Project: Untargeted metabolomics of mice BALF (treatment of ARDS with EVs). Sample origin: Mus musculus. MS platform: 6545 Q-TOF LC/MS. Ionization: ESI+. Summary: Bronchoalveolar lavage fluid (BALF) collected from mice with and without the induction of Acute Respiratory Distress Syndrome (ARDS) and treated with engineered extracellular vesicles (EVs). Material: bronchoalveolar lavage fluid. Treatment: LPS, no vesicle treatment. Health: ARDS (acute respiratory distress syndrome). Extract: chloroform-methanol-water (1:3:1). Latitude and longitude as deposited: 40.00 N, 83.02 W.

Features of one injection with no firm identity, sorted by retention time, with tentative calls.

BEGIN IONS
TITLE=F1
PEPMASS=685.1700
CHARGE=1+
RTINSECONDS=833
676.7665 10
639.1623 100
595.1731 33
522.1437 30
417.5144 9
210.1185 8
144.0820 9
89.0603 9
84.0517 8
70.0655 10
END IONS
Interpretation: Losses from the precursor: CH2O2 to 639.1623. Formula: undetermined. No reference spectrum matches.

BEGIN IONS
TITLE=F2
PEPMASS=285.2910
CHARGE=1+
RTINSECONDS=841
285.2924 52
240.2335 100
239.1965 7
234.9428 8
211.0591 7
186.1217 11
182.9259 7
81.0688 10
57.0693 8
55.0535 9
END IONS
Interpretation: C17H37N2O+; most likely C17H36N2O as [M+H]+. No structure assigned. Estimated probability 0.84.
Fragment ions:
- m/z 55.0535 C4H7+
- m/z 57.0693 C4H9+
- m/z 81.0688 C6H9+
- m/z 240.2335 C15H30NO+ (loss of C2H7N)
- m/z 285.2924 precursor

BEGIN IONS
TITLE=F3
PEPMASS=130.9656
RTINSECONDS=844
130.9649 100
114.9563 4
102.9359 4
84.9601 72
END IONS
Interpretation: Reads as inorganic or metal-containing ion. A better scan would help confirm this. Estimated probability 0.72.

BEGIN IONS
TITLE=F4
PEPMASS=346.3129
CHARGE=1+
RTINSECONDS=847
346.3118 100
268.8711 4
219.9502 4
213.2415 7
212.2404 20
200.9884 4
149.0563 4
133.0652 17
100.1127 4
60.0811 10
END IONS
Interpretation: Formula: undetermined. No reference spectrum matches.

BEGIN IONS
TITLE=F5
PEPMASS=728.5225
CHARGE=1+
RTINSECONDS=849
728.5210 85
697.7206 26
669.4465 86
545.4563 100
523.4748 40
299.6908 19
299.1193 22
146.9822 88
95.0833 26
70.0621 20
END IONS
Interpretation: Likely the lipid PC 30:0 (C38H76NO8P, [M+Na]+). Estimated probability 0.75.
Fragment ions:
- m/z 146.9822 C2H5NaO4P+
- m/z 669.4465 C35H67NaO8P+ (loss of C3H9N)
- m/z 728.5210 precursor

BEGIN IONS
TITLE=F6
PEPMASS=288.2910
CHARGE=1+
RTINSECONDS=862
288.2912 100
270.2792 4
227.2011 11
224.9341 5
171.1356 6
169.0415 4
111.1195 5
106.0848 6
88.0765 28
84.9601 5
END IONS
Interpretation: The ion is C17H38NO2+.

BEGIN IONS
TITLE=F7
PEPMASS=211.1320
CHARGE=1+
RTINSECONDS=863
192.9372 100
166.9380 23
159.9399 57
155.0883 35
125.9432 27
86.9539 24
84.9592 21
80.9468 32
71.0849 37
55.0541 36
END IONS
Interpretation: Formula: undetermined. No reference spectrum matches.

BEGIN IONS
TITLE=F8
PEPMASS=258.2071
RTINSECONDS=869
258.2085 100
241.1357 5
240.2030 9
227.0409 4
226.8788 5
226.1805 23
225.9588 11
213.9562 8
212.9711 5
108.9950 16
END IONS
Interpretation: C14H28NO3+; most likely C14H27NO3 as [M+H]+. No structure assigned.

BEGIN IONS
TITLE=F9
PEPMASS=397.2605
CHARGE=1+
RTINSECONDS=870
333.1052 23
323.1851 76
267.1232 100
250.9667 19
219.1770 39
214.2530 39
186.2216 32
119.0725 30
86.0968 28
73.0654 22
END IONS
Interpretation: Formula candidates: C23H33N4O2+, score 0.09. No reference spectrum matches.

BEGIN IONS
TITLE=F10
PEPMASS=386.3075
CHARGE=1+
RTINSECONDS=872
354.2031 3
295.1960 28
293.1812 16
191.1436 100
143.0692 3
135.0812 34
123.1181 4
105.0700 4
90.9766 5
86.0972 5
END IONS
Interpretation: [M+NH4]+ of C25H36O2; best candidate, uncertain: 2,2'-Methylenebis(6-tert-butyl-4-ethylphenol), CCc1cc(Cc2cc(CC)cc(C(C)(C)C)c2O)c(O)c(C(C)(C)C)c1. Class: Benzene and substituted derivatives. Estimated probability 0.63.
Fragment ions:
- m/z 135.0812 C9H11O+
- m/z 191.1436 C13H19O+
Ranked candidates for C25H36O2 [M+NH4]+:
- 2,2'-Methylenebis(6-tert-butyl-4-ethylphenol), CCc1cc(Cc2cc(CC)cc(C(C)(C)C)c2O)c(O)c(C(C)(C)C)c1, p=63%
- COc1c(Cc2cc(C)cc(C(C)(C)C)c2OC)cc(C)cc1C(C)(C)C, p=16%
- not listed, p=21%

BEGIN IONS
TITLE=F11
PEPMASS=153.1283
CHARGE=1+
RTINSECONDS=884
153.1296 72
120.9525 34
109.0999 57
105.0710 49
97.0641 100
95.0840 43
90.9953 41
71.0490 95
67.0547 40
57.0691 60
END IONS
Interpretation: Losses from the precursor: C4H8 to 97.0641. Formula candidates: C10H17O+, score 0.68. Assuming C10H17O+: fragments: 105.0710 C8H9+, 97.0641 C6H9O+, 71.0490 C4H7O+, 67.0547 C5H7+, 57.0691 C4H9+. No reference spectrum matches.

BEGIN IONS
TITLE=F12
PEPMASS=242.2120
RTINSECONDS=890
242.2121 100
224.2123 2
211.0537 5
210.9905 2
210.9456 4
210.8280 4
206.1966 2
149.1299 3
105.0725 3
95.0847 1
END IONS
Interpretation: The ion is C14H28NO2+. A better scan would help confirm this.

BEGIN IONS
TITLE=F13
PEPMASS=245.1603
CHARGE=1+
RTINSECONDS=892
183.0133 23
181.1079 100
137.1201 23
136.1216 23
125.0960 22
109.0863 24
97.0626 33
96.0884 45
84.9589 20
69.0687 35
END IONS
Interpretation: Formula: undetermined. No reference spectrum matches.

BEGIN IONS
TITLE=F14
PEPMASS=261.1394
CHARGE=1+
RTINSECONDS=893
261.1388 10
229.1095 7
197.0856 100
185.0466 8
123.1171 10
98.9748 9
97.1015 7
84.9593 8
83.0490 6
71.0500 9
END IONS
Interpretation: Formula: undetermined. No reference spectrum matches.

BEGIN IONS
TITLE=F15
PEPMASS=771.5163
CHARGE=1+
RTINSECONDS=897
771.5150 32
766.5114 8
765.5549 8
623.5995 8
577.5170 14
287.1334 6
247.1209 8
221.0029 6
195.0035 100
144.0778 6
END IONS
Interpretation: Best ion formula, uncertain: C40H77NaO10P+.
Fragment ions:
- m/z 195.0035 C3H9NaO6P+
- m/z 771.5150 precursor

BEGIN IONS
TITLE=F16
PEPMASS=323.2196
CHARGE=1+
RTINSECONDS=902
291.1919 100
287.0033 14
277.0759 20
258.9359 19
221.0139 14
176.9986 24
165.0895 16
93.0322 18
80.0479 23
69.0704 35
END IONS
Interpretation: Losses from the precursor: CH4O to 291.1919. Formula: undetermined. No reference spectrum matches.

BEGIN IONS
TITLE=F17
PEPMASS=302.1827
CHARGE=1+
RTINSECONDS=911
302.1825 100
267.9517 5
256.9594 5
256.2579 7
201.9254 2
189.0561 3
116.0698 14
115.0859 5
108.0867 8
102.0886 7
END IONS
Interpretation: Formula: undetermined. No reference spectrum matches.

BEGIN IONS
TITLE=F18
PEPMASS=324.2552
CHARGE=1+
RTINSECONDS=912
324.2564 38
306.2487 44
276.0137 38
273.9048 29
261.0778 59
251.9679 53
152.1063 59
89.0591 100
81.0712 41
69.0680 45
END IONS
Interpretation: Best ion formula, uncertain: C19H34NO3+.

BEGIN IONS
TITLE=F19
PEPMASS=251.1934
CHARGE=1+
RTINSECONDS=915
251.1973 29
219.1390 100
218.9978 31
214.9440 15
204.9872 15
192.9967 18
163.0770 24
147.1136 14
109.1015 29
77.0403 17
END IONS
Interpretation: Formula: undetermined. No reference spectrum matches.

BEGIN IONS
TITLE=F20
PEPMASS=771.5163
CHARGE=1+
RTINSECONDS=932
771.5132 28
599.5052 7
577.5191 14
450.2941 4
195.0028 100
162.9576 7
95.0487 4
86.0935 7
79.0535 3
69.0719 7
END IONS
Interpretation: C40H77NaO10P+; most likely C40H77O10P as [M+Na]+. No structure assigned. Class: Glycerophospholipids. Estimated probability 0.96.
Fragment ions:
- m/z 195.0028 C3H9NaO6P+
- m/z 771.5132 precursor

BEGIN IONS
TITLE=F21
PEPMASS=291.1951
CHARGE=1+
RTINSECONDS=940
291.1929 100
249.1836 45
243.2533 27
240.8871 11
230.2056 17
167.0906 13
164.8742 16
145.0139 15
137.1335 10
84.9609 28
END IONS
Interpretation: Best ion formula, uncertain: C16H28NaO3+. This ion alone may not settle the call.

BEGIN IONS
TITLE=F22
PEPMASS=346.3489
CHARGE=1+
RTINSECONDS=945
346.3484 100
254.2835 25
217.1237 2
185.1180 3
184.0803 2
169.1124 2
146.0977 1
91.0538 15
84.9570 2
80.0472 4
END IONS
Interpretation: C24H44N+; most likely C24H44N as [M]+. No structure assigned. Class: Benzene and substituted derivatives. Estimated probability 0.73.
Fragment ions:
- m/z 91.0538 C7H7+
- m/z 254.2835 C17H36N+ (loss of C7H8)
- m/z 346.3484 precursor
Ranked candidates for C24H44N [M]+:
- benzyl-dimethyl-pentadecylazanium, CCCCCCCCCCCCCCC[N+](C)(C)Cc1ccccc1, p=37%
- benzyl-methyl-dioctylazanium, CCCCCCCC[N+](C)(CCCCCCCC)Cc1ccccc1, p=10%
- benzyl-ethyl-methyl-tetradecylazanium, CCCCCCCCCCCCCC[N+](C)(CC)Cc1ccccc1, p=3%
- not listed, p=50%

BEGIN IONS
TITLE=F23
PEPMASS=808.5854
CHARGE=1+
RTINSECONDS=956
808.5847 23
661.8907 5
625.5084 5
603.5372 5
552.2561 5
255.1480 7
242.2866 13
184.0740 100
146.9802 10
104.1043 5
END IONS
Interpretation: Likely the lipid PC 38:5 (C46H82NO8P, [M+H]+). Estimated probability 0.75.
Fragment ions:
- m/z 184.0740 C5H15NO4P+
- m/z 603.5372 C39H71O4+
- m/z 808.5847 precursor

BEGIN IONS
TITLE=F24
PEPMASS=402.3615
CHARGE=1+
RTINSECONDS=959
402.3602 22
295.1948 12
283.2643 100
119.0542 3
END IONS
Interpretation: Formula candidates: C23H48NO4+, score 0.40. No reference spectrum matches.

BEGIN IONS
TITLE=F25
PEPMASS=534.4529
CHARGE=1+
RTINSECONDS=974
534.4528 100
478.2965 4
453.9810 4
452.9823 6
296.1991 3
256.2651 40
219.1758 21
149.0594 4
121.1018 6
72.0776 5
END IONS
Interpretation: Best ion formula, uncertain: C33H60NO4+. Estimated probability 0.59.
Fragment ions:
- m/z 121.1018 C9H13+
- m/z 149.0594 C9H9O2+
- m/z 219.1758 C15H23O+
- m/z 256.2651 C16H34NO+
- m/z 534.4528 precursor

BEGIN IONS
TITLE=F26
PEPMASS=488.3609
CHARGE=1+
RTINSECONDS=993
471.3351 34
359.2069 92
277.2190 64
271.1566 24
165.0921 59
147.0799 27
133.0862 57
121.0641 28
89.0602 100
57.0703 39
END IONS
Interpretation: [M+NH4]+ of C26H46O7, probably CC(C)(C)CC(C)(C)c1ccc(OCCOCCOCCOCCOCCOCCO)cc1. Class: Benzene and substituted derivatives. Estimated probability 0.77.
Fragment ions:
- m/z 57.0703 C4H9+ (*C(C)(C)C)
- m/z 121.0641 C8H9O+
- m/z 147.0799 C10H11O+
- m/z 165.0921 C10H13O2+
- m/z 271.1566 C14H23O5+
- m/z 359.2069 C18H31O7+ (*c1ccc(OCCOCCOCCOCCOCCOCCO)cc1)
- m/z 471.3351 C26H47O7+ (loss of NH3)
Ranked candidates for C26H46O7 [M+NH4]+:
- CC(C)(C)CC(C)(C)c1ccc(OCCOCCOCCOCCOCCOCCO)cc1, p=77%
- not listed, p=23%

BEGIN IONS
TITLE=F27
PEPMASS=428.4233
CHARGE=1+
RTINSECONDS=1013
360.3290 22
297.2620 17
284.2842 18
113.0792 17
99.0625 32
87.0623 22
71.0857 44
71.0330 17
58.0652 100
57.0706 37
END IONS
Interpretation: Formula candidates: C30H54N+, score 0.08. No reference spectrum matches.

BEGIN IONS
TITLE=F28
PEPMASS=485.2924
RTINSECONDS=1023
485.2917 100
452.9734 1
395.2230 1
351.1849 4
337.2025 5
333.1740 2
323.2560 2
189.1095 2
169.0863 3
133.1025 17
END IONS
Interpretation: [M+H]+ of C29H40O6, probably CCCc1ccc(C2OC(C(O)CO)C3OC(c4ccc(CCC)cc4)OC(CCC)C3O2)cc1. Estimated probability 0.77.
Fragment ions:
- m/z 133.1025 C10H13+
- m/z 169.0863 C9H13O3+
- m/z 323.2560 C20H35O3+
- m/z 337.2025 C19H29O5+
- m/z 395.2230 C25H31O4+ (loss of C4H10O2)
- m/z 485.2917 precursor
Ranked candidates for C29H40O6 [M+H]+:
- CCCc1ccc(C2OC(C(O)CO)C3OC(c4ccc(CCC)cc4)OC(CCC)C3O2)cc1, p=77%
- not listed, p=23%

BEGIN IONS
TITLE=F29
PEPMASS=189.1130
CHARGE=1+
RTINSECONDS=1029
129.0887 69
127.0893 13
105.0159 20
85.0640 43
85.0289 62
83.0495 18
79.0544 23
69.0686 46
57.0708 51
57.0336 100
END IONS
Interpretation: C9H17O4+; most likely C9H16O4 as [M+H]+. No structure assigned. Estimated probability 0.79.
Fragment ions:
- m/z 57.0336 C3H5O+
- m/z 57.0708 C4H9+
- m/z 79.0544 C6H7+
- m/z 83.0495 C5H7O+
- m/z 85.0289 C4H5O2+
- m/z 85.0640 C5H9O+

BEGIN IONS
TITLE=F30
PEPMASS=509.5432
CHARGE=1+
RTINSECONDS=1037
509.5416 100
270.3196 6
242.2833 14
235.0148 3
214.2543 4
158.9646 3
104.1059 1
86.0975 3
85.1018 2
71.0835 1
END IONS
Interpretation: Formula: undetermined. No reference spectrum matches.
